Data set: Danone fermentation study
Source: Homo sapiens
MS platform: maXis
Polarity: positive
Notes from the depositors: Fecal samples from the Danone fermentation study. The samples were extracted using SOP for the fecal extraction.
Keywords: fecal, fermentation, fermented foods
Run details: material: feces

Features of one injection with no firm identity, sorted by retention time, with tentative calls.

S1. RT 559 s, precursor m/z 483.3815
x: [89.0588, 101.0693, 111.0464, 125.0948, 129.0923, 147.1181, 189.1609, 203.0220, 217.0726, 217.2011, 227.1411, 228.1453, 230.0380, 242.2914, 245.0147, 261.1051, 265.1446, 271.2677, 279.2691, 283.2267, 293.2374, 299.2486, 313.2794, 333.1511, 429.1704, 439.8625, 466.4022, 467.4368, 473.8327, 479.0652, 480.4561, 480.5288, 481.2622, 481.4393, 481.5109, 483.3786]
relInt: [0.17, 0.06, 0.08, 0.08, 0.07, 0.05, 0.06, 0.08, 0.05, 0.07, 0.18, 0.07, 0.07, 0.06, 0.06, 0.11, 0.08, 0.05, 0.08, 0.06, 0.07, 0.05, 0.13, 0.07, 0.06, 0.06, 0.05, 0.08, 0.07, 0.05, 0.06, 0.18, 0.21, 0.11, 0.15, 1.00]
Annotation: Best ion formula, uncertain: C32H51O3+. This scan alone may not settle the call.

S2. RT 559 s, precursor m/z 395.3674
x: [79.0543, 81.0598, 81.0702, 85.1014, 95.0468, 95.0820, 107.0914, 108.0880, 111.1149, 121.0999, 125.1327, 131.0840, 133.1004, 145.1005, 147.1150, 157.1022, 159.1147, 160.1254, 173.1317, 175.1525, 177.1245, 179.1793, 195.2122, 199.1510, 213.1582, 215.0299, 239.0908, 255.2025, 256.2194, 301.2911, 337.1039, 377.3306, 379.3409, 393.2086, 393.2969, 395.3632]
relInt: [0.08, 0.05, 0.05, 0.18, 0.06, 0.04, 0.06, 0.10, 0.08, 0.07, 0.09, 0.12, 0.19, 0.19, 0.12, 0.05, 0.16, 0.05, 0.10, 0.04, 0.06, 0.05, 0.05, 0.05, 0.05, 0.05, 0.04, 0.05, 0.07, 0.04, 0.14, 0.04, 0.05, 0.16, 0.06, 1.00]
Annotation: Candidate ion formulas, none certain: C29H47+ (score 0.59, explains 46%). If C29H47+: peaks explained: 179.1793 C13H23+, 173.1317 C13H17+, 145.1005 C11H13+, 133.1004 C10H13+, 125.1327 C9H17+, 121.0999 C9H13+, 85.1014 C6H13+, 81.0702 C6H9+, 79.0543 C6H7+.

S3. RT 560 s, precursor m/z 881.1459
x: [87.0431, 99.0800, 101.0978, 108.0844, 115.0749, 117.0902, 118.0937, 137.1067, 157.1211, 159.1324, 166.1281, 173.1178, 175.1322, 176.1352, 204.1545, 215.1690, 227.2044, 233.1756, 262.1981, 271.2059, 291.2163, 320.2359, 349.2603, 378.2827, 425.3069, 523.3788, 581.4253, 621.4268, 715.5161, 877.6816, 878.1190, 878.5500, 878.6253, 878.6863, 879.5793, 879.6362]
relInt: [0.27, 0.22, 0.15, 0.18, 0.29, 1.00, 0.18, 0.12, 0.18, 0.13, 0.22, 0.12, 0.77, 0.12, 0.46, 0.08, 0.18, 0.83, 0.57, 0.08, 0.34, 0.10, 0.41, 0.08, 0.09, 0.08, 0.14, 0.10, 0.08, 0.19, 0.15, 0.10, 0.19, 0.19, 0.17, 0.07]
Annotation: By mass alone: 137.1067 C8H13N2+, 87.0431 C4H7O2+.

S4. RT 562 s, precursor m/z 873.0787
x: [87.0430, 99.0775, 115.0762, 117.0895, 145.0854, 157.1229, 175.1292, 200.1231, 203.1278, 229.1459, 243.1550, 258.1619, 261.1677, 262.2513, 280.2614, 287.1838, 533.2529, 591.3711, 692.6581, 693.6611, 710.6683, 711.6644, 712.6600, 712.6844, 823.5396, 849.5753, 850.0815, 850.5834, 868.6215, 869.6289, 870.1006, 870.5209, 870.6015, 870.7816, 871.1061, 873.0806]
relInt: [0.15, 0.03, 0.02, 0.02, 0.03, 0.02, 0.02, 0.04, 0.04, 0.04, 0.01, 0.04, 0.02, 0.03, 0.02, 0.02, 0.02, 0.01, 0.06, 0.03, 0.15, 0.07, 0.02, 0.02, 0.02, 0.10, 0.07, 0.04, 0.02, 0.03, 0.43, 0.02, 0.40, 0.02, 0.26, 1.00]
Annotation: By mass alone: 157.1229 C9H17O2+, 87.0430 C4H7O2+.

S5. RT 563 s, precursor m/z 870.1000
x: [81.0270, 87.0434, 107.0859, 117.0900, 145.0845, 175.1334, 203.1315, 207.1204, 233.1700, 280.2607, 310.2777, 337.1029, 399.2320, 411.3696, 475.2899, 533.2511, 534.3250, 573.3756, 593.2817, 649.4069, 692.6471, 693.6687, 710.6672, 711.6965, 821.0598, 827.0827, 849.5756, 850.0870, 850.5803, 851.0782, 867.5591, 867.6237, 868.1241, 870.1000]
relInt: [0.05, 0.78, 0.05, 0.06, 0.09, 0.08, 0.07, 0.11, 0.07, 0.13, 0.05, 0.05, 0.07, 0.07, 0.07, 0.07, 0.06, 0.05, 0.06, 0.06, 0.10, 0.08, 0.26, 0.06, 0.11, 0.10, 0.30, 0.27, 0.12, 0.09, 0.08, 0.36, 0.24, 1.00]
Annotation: By mass alone: 107.0859 C8H11+, 87.0434 C4H7O2+.

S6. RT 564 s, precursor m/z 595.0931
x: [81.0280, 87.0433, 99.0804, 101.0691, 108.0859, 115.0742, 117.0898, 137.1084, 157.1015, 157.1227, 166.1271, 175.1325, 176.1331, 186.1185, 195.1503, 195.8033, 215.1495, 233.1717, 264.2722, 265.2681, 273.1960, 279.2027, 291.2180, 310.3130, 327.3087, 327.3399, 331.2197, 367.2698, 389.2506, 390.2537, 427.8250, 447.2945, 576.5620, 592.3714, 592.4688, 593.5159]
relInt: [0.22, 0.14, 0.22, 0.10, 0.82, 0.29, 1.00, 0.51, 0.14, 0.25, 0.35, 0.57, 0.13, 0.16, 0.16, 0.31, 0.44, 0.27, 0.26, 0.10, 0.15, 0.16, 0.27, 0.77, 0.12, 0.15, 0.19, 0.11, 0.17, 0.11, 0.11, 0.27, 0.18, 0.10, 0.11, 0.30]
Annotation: By mass alone: 157.1227 C9H17O2+, 157.1015 C12H13+, 99.0804 C6H11O+, 87.0433 C4H7O2+.

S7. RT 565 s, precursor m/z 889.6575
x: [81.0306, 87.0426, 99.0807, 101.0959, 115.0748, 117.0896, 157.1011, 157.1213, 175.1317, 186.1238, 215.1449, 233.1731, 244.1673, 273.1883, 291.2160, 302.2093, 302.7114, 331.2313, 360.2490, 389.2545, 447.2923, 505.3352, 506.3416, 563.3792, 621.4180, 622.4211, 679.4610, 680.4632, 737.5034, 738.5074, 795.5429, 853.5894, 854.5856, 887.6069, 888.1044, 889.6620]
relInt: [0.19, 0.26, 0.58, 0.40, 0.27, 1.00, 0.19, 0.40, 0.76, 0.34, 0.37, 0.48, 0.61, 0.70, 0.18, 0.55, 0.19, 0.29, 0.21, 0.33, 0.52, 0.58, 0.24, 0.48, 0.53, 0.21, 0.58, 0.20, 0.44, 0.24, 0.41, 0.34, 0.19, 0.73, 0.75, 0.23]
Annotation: By mass alone: 157.1011 C12H13+, 99.0807 C6H11O+.

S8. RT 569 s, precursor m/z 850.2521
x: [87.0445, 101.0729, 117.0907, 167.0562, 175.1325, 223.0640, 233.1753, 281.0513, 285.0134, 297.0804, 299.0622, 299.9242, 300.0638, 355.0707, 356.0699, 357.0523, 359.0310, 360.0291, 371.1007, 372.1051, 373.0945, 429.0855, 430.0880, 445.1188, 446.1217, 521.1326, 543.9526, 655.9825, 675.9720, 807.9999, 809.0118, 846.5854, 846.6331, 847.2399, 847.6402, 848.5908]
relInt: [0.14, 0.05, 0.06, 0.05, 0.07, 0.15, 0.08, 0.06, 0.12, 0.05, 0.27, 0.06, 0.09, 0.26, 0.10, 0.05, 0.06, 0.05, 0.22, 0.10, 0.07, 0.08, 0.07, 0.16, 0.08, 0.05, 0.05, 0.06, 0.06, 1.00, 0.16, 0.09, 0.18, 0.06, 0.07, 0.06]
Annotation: Likely siloxane background ion. This scan alone may not settle the call.

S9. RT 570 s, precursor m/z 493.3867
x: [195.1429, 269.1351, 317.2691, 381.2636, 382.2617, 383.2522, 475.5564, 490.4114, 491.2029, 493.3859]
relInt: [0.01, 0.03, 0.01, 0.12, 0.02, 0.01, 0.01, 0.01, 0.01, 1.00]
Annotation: Candidate ion formulas, none certain: C30H53O5+ (score 0.11, explains 37%).

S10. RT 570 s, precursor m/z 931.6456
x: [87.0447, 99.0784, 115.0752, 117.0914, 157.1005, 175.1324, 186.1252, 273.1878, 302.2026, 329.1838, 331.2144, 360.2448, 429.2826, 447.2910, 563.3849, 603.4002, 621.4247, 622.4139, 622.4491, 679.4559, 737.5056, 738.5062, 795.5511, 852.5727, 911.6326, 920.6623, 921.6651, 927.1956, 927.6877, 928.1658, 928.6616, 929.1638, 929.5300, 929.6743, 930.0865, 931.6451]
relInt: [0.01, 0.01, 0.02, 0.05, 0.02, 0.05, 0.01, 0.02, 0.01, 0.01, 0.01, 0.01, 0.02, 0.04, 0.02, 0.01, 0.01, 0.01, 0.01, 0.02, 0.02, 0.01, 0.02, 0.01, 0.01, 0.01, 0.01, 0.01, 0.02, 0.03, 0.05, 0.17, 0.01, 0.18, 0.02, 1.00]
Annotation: By mass alone: 157.1005 C12H13+, 117.0914 C6H13O2+, 87.0447 C4H7O2+.

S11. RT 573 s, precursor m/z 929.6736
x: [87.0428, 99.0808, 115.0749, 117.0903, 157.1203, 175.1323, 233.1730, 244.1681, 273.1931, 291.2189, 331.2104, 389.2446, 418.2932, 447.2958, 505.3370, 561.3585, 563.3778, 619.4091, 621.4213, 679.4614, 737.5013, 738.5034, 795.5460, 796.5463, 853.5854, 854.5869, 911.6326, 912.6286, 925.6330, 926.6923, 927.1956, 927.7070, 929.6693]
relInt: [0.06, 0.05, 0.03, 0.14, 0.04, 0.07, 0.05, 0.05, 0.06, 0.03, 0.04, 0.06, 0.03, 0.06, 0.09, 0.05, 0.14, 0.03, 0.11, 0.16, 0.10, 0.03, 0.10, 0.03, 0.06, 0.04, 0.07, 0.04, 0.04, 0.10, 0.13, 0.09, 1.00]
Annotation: By mass alone: 99.0808 C6H11O+, 87.0428 C4H7O2+.

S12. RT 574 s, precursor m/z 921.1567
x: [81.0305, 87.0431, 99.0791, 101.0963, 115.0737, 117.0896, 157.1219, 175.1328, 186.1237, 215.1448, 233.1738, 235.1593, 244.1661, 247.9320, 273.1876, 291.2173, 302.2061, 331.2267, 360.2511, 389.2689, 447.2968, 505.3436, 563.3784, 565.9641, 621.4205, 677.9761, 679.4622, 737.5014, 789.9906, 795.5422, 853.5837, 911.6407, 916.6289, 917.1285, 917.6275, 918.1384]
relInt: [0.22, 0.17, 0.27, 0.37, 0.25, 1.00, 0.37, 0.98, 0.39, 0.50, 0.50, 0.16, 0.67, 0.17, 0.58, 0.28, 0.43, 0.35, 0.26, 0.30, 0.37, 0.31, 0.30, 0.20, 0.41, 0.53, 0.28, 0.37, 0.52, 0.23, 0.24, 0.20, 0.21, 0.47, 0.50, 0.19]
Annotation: By mass alone: 101.0963 C6H13O+, 87.0431 C4H7O2+.

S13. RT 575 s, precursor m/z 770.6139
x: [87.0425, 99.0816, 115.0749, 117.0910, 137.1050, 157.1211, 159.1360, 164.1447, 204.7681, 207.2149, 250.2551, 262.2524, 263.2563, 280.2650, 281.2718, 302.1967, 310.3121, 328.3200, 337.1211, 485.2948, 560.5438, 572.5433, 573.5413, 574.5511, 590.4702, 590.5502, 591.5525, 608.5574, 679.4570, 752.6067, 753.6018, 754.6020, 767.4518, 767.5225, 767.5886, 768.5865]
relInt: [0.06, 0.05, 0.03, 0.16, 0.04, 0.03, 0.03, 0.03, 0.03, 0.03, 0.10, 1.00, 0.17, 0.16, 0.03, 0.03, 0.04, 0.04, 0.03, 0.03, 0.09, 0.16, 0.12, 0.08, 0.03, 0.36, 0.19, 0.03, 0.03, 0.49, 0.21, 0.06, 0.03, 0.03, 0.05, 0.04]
annotation: [null, null, null, "C6H13O2+", null, null, null, null, null, null, null, "C18H32N+", null, null, null, null, null, null, null, null, null, null, null, "C38H72NO2+", null, "C38H72NO3+", null, null, null, null, null, null, null, null, null, null]
Annotation: Ion C44H84NO9+, likely [M+H]+ of C44H83NO9; structure open. This scan alone may not settle the call.

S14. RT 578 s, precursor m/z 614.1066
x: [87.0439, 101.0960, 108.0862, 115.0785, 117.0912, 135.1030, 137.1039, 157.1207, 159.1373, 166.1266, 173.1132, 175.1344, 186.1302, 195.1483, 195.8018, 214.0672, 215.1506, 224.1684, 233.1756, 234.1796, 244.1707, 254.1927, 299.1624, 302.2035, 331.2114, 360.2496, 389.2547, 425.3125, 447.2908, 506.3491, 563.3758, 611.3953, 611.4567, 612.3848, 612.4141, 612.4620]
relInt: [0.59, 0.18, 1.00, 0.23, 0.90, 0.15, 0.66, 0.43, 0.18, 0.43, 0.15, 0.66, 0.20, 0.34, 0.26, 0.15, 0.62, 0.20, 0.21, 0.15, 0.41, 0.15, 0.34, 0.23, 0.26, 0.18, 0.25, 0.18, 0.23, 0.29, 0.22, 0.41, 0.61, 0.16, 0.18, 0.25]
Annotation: By mass alone: 117.0912 C6H13O2+, 87.0439 C4H7O2+.

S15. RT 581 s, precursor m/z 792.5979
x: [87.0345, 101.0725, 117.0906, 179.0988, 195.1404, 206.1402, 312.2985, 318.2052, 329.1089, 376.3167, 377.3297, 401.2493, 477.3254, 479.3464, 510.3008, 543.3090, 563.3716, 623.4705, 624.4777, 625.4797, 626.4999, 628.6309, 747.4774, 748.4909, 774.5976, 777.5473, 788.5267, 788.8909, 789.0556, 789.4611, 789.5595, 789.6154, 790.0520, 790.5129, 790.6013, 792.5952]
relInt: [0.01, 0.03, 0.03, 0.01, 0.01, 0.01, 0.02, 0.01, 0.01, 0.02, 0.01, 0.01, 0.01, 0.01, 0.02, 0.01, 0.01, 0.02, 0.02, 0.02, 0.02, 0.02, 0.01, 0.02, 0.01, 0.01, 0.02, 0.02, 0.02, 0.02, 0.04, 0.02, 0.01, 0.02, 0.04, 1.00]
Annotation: Best ion formula, uncertain: C44H83NNaO9+. This ion alone may not settle the call.

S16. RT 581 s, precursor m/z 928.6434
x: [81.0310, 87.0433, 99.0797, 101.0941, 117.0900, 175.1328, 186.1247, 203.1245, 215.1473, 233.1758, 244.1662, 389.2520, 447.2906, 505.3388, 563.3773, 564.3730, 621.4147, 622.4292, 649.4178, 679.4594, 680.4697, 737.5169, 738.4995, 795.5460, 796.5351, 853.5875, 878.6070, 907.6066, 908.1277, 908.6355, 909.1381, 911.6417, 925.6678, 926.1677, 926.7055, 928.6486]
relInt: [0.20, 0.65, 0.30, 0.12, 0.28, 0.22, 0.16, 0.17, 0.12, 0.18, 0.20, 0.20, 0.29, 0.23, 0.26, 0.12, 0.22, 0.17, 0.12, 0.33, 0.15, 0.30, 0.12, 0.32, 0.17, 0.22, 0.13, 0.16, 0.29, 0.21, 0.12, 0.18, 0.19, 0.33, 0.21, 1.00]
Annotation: Neutral losses: HF to 908.6355. By mass alone: 87.0433 C4H7O2+.
